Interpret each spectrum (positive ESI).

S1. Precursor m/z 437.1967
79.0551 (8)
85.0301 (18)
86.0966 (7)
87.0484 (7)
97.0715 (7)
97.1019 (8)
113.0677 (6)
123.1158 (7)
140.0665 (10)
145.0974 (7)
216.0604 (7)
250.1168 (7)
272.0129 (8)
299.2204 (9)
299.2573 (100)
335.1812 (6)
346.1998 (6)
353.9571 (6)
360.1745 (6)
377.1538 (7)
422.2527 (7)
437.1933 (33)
Best ion formula, uncertain: C24H30NaO6+. A better scan would help confirm this. Some main peaks are unassigned, so the spectrum may be mixed. Retention 5.6 min.

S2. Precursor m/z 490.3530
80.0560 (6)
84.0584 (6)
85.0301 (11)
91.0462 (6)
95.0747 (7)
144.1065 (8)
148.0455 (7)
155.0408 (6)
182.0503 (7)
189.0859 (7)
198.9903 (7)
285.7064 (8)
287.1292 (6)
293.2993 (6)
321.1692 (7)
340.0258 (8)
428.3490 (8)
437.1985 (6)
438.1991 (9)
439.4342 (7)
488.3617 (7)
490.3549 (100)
Best ion formula, uncertain: C29H48NO5+. This spectrum alone may not be enough to confirm it. Retention 5.6 min.

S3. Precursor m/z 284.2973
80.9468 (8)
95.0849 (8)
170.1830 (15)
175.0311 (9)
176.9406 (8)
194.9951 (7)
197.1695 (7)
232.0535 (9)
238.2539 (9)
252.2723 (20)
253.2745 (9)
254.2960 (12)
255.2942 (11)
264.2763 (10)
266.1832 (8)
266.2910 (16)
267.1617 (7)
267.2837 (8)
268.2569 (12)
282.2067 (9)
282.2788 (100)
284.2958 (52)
Best ion formula, uncertain: C18H38NO+. Retention 5.6 min.

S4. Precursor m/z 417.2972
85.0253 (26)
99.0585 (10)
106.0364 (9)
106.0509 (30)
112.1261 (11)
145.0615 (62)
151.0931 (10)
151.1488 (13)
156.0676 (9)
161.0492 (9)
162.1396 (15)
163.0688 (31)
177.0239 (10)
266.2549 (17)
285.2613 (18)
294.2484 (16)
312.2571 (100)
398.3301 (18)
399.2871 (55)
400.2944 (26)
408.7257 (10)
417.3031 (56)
Precursor loses H2O to 399.2871. Low-mass fragments fit 151.1488 C11H19+. Retention 5.6 min.

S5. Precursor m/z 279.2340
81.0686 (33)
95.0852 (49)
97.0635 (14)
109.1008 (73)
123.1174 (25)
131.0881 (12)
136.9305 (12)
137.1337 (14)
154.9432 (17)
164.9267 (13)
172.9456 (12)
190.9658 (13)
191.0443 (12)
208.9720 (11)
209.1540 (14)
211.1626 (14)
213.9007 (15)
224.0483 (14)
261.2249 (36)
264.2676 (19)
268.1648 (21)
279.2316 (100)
Best ion formula, uncertain: C18H31O2+. Retention 5.6 min.

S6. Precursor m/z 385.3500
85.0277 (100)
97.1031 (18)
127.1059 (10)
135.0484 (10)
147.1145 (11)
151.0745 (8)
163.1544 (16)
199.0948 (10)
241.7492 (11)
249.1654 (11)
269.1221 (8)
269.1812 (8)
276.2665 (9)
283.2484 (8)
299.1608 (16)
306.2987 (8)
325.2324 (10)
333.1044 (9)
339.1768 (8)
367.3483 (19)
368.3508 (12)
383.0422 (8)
Best ion formula, uncertain: C27H45O+. A better scan would help confirm this. Retention 5.7 min.

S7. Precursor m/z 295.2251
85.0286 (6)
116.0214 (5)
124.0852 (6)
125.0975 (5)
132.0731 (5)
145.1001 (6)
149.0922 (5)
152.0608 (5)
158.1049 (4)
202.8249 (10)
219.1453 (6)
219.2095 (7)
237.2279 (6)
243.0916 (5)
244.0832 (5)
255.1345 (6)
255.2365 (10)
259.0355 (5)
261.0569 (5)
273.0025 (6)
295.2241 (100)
Best ion formula, uncertain: C18H31O3+. A better scan would help confirm this. Retention 5.7 min.

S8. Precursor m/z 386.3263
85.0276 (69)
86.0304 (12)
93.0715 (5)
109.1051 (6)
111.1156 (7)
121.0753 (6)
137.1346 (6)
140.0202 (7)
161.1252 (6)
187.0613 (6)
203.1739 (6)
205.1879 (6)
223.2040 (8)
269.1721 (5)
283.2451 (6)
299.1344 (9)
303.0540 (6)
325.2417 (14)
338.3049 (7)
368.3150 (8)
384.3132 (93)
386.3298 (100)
Best ion formula, uncertain: C22H44NO4+. Retention 5.7 min.

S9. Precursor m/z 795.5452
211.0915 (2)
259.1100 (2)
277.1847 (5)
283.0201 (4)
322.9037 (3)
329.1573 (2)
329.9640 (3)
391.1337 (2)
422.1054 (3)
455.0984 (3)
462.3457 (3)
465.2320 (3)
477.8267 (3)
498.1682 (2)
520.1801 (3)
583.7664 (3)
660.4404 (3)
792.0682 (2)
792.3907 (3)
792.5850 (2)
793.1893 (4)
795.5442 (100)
Best ion formula, uncertain: C39H80NaO14+. This ion alone may not settle the call. Retention 5.7 min.

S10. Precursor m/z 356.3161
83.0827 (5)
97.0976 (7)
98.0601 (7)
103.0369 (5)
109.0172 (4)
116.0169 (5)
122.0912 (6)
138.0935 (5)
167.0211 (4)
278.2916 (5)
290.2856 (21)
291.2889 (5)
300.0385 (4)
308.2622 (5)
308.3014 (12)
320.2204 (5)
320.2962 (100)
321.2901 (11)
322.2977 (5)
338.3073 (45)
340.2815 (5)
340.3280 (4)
Ion C21H42NO3+, likely [M+H]+ of C21H41NO3; structure open. Estimated probability 0.77. Retention 5.7 min.
Peak formulas, by exact mass: 98.0601 = C5H8NO+ | 290.2856 = C20H36N+ (loss of CH6O3) | 320.2962 = C21H38NO+ (loss of 2 H2O) | 338.3073 = C21H40NO2+ (loss of H2O) | 340.2815 = C20H38NO3+ (loss of CH4)

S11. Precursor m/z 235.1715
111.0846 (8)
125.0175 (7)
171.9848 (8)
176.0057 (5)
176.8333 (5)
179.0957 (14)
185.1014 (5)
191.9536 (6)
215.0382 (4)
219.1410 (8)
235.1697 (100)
Best ion formula, uncertain: C15H23O2+. A better scan would help confirm this. Retention 5.7 min.

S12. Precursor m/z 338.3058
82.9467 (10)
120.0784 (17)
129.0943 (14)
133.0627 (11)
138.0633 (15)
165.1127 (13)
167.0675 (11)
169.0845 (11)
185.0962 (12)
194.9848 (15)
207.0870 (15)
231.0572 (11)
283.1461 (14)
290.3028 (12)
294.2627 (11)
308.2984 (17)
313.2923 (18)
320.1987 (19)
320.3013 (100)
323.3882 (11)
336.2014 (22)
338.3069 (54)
Best ion formula, uncertain: C21H40NO2+. A better scan would help confirm this. Retention 5.7 min.

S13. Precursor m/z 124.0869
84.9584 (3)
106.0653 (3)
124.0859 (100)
Ion formula C6H10N3+; adduct and structure open. A better scan would help confirm this. Retention 5.8 min.

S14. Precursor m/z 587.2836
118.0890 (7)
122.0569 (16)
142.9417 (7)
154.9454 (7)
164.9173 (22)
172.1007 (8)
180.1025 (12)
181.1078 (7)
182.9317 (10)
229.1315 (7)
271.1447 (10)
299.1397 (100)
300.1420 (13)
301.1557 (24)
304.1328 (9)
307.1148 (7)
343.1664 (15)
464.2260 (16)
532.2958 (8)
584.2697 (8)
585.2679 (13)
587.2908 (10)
Best ion formula, uncertain: C33H39N4O6+. A better scan would help confirm this. Estimated probability 0.78. Retention 5.9 min.
Peak formulas, by exact mass: 180.1025 = C10H14NO2+ | 271.1447 = C16H19N2O2+ | 299.1397 = C17H19N2O3+ | 301.1557 = C17H21N2O3+ | 304.1328 = C20H18NO2+ | 464.2260 = C31H30NO3+ | 587.2908 = precursor

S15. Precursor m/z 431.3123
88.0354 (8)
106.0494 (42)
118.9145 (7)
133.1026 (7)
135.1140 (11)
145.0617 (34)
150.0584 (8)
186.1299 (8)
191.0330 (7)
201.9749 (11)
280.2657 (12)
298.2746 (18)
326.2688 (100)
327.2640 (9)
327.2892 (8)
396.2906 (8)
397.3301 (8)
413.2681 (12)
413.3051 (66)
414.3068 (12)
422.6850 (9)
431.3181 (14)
Best ion formula, uncertain: C22H43N2O6+. Estimated probability 0.56. Retention 5.9 min.
Peak formulas, by exact mass: 106.0494 = C3H8NO3+ | 133.1026 = C10H13+ | 135.1140 = C5H15N2O2+ | 145.0617 = C5H9N2O3+ | 186.1299 = C13H16N+ | 191.0330 = C10H7O4+ | 280.2657 = C18H34NO+ | 298.2746 = C18H36NO2+ | 326.2688 = C19H36NO3+ | 327.2640 = C18H35N2O3+ | 327.2892 = C20H39O3+ | 413.3051 = C22H41N2O5+ (loss of H2O)

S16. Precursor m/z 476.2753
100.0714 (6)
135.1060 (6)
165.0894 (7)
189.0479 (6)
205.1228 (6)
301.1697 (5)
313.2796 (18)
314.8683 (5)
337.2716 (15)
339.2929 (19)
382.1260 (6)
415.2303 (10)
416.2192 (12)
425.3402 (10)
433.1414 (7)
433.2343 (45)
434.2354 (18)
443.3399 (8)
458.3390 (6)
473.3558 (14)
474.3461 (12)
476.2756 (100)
Ion formula C21H44NNaO7P+; adduct and structure open. A better scan would help confirm this. Retention 5.9 min.

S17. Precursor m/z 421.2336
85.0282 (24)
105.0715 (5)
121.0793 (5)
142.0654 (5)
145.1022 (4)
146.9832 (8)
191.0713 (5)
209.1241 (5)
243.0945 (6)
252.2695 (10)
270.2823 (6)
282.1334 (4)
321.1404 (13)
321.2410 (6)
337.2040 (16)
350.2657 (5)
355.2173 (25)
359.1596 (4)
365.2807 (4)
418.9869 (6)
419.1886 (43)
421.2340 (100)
Ion formula C18H39NaO7P+; adduct and structure open. A better scan would help confirm this. Retention 6.0 min.

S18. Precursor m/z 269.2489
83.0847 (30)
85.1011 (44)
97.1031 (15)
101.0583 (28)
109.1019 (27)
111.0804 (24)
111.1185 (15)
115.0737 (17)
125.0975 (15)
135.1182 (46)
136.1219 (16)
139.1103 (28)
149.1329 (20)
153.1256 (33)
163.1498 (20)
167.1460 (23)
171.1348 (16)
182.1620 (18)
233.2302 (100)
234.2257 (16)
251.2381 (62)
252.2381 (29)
Best ion formula, uncertain: C17H33O2+. Retention 6.0 min.

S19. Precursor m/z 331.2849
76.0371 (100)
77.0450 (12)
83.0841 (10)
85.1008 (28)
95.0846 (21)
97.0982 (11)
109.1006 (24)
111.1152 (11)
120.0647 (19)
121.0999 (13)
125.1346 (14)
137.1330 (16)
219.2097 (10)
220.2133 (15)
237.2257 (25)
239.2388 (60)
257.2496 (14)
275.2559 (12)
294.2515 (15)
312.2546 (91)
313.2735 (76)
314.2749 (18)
Ion formula C19H39O4+; adduct and structure open. Retention 6.0 min.

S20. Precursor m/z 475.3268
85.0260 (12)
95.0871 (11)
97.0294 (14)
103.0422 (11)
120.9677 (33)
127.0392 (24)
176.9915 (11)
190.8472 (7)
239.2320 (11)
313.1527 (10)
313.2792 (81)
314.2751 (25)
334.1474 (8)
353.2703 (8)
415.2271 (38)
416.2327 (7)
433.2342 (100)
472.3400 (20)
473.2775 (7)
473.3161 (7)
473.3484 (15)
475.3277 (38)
Best ion formula, uncertain: C25H47O8+. A better scan would help confirm this. Some main peaks are unassigned, so the spectrum may be mixed. Retention 6.0 min.

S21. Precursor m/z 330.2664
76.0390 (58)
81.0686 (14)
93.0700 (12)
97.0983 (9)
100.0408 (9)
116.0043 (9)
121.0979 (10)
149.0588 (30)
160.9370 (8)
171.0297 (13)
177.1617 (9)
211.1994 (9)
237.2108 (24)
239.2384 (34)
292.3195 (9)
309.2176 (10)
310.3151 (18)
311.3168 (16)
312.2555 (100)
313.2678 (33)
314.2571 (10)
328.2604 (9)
Best ion formula, uncertain: C18H36NO4+. Estimated probability 0.80. Retention 6.1 min.
Peak formulas, by exact mass: 76.0390 = C2H6NO2+ | 81.0686 = C6H9+ | 93.0700 = C7H9+ | 100.0408 = C4H6NO2+ | 149.0588 = C9H9O2+ | 239.2384 = C16H31O+ (loss of C2H5NO3) | 312.2555 = C18H34NO3+ (loss of H2O)

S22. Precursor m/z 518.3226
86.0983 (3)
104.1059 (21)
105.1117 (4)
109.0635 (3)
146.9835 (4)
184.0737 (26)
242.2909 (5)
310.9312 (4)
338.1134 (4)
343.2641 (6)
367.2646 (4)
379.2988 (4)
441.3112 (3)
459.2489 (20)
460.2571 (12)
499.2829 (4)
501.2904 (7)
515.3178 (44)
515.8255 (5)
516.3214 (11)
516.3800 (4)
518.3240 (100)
Best ion formula, uncertain: C24H50NNaO7P+. Class: Glycerophospholipids. Estimated probability 0.88. Retention 6.1 min.
Peak formulas, by exact mass: 104.1059 = C5H14NO+ | 379.2988 = C20H44O4P+ | 441.3112 = C23H47NaO4P+ (loss of CH3NO3) | 459.2489 = C21H41NaO7P+ (loss of C3H9N) | 518.3240 = precursor

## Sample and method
Species: Homo sapiens
MS platform: impact
Preparation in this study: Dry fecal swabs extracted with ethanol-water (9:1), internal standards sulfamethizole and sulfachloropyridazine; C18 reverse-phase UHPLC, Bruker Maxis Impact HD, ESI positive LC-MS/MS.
Time: day 2
Clinical group: healthy
Material: feces
Method: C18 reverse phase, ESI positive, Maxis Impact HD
Extract: ethanol-water (9:1)
Title: Malawi Legume Study
